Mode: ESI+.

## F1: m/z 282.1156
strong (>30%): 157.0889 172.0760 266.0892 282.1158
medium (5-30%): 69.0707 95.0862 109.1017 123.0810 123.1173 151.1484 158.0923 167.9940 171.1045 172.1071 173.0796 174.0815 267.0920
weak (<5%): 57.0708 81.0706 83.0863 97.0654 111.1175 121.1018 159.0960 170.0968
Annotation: Ion formula probably C14H20NO3S+. Another ion of the same compound would help confirm this. It comes off at 24.0 min.

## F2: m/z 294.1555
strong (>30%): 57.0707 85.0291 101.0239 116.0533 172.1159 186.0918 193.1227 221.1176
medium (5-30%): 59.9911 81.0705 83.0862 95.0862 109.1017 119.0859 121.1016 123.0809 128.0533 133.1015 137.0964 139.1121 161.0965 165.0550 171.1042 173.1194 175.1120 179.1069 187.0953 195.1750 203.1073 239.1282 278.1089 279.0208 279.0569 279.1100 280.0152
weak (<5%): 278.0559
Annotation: Fragments with one fitting formula: 101.0239 C4H5O3+, 95.0862 C7H11+, 85.0291 C4H5O2+, 83.0862 C6H11+, 81.0705 C6H9+, 57.0707 C4H9+. No formula scored well. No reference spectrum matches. It comes off at 24.1 min.

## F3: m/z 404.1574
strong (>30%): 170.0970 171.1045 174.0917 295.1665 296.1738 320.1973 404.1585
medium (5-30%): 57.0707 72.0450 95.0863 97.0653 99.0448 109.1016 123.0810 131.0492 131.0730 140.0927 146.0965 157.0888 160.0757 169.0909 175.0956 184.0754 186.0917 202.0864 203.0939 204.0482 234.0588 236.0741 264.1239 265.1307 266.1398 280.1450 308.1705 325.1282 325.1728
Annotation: Fragments with one fitting formula: 146.0965 C10H12N+, 123.0810 C8H11O+, 109.1016 C8H13+, 99.0448 C5H7O2+, 97.0653 C6H9O+, 95.0863 C7H11+, 72.0450 C3H6NO+, 57.0707 C4H9+. No formula scored well. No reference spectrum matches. It comes off at 24.1 min.

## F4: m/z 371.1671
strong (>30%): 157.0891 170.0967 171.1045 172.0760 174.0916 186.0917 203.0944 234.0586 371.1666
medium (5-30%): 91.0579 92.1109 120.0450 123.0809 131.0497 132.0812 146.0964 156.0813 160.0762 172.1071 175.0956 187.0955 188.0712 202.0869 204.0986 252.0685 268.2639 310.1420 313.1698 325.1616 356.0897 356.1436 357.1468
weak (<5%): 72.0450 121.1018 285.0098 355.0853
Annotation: Mass differences fit CH2O2 to 325.1616. Fragments with one fitting formula: 156.0813 C11H10N+, 132.0812 C9H10N+, 123.0809 C8H11O+. No formula scored well. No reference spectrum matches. It comes off at 24.0 min.

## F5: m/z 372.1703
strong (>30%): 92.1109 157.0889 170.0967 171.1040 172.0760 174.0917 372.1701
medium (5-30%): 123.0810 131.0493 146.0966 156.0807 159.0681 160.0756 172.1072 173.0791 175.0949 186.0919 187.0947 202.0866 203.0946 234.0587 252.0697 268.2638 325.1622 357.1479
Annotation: Probably not a sample metabolite as such: calcium adduct ion, CaC13H33N2O5Cl+. It comes off at 24.0 min.

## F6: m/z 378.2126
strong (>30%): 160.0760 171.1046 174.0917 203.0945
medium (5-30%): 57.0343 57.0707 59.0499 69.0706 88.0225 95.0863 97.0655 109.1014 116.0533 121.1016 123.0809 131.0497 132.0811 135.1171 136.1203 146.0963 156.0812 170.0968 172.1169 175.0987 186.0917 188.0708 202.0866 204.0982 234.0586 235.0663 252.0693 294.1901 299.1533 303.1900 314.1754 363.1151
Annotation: Composition C17H32NO8+; not identified further. This scan alone may not settle the call. It comes off at 24.0 min.

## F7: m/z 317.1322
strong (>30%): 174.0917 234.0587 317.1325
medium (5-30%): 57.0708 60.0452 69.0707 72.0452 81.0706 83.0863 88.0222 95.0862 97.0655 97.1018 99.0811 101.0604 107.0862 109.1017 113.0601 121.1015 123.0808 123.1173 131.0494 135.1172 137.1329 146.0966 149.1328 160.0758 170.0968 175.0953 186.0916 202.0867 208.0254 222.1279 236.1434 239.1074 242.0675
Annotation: Ion formula probably C17H21N2O2S+. Another ion of the same compound would help confirm this. It comes off at 24.1 min.

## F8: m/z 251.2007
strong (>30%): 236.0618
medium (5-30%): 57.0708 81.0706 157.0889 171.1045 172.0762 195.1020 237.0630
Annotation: Ion formula probably C16H27O2+. This spectrum alone may not be enough to confirm it. It comes off at 24.1 min.

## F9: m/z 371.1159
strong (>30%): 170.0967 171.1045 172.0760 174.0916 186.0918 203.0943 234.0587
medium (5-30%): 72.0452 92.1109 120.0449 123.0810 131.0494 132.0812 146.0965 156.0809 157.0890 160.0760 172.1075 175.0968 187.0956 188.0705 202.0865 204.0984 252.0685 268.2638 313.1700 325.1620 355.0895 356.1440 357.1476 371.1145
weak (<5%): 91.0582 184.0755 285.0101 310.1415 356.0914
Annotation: Fragments with one fitting formula: 156.0809 C11H10N+, 146.0965 C10H12N+, 132.0812 C9H10N+, 123.0810 C8H11O+, 72.0452 C3H6NO+. Formula candidates: C19H20N2O4P+, score 0.53. If right, neutral C19H19N2O4P, [M+H]+. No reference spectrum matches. It comes off at 24.0 min.

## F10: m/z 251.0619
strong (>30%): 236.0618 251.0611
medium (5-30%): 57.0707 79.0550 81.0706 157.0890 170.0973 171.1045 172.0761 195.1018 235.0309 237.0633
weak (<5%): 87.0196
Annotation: No formula scored well. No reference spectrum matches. It comes off at 24.0 min.

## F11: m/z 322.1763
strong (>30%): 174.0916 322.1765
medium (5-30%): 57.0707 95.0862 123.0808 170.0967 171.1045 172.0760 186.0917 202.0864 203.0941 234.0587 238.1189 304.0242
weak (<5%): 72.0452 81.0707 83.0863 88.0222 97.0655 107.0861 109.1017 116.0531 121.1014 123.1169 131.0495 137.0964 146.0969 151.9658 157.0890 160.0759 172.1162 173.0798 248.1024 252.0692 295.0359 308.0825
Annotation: Ion formula probably C16H24N3O4+. It comes off at 24.1 min.

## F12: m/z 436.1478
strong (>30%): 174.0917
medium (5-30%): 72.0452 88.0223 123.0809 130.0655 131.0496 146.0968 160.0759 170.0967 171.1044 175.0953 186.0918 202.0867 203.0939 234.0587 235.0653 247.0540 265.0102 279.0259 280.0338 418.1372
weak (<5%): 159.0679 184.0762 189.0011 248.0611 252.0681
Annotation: Fragments with one fitting formula: 146.0968 C10H12N+, 130.0655 C9H8N+, 123.0809 C8H11O+, 72.0452 C3H6NO+. Commonly read as 130.0655 (indole methylene), though other structures fit. No formula scored well. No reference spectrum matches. It comes off at 24.1 min.

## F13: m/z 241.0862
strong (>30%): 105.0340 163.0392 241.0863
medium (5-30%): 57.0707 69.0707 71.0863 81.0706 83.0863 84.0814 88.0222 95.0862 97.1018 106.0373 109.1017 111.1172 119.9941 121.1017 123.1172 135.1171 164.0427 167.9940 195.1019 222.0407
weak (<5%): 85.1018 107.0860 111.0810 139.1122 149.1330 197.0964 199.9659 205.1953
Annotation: Mass differences fit C6H6 to 163.0392. Likely formula C15H12O3 ([M+H]+, ion C15H13O3+). It comes off at 24.1 min.

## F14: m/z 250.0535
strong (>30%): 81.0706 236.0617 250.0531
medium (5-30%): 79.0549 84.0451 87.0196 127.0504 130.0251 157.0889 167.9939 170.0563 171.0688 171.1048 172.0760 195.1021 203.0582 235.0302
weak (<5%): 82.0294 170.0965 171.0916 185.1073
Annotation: Ion formula probably C12H12NO3S+. Another ion of the same compound would help confirm this. It comes off at 24.0 min.

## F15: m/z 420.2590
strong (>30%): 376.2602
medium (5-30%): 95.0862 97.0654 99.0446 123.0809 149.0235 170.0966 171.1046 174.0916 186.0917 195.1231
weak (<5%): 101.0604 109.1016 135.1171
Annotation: Ion formula probably C20H38NO8+. Some main peaks are unassigned, so the spectrum may be mixed. It comes off at 24.0 min.

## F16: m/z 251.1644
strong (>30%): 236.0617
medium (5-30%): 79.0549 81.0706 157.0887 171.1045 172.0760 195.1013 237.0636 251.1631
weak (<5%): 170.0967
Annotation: Composition C15H23O3+; not identified further. This scan alone may not settle the call. It comes off at 24.0 min.

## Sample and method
Source given for the study: environmental samples
Method: amino acid targeted analysis
Material: fracking fluid
Title: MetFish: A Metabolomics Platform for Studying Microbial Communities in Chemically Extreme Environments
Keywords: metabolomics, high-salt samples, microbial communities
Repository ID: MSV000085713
